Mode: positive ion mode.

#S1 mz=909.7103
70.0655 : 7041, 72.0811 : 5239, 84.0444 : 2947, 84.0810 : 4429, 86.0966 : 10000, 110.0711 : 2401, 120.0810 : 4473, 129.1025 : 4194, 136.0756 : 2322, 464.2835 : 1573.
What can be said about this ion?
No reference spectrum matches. No confident formula. Fragments with one fitting formula: 136.0756 C8H10NO+, 129.1025 C6H13N2O+, 120.0810 C8H10N+, 110.0711 C5H8N3+, 86.0966 C5H12N+, 84.0810 C5H10N+, 84.0444 C4H6NO+, 72.0811 C4H10N+, 70.0655 C4H8N+. Elutes at 5.1 min.

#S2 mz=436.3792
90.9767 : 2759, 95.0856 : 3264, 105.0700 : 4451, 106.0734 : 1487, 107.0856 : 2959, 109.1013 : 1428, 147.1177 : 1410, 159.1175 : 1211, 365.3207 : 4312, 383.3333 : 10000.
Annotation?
The ion is C27H50NO3+. Class: Steroids and steroid derivatives. Estimated probability 1.00. Elutes at 5.3 min.
Peaks: 95.0856 C7H11+; 105.0700 C8H9+; 107.0856 C8H11+; 109.1013 C8H13+; 147.1177 C11H15+; 159.1175 C12H15+; 365.3207 C27H41+
Ranked candidates for C27H46O3 [M+NH4]+: CC(C)=CCCC(C)C1CCC2C3C(O)CC4CC(O)CCC4(C)C3CC(O)C12C 16%; other 84%

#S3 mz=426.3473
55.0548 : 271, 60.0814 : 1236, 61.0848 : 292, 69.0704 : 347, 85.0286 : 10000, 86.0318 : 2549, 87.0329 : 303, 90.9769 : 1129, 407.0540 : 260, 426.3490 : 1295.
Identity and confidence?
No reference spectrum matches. No confident formula. Fragments with one fitting formula: 85.0286 C4H5O2+, 60.0814 C3H10N+. Elutes at 6.4 min.

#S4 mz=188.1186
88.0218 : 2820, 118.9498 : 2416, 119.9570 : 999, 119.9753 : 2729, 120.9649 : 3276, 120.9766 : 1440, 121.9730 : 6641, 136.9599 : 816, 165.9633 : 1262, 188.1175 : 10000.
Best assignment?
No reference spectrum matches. No confident formula. Elutes at 6.7 min.

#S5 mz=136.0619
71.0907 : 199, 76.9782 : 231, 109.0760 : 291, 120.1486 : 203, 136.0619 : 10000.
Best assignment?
Tentative composition C5H6N5+. Elutes at 9.0 min.
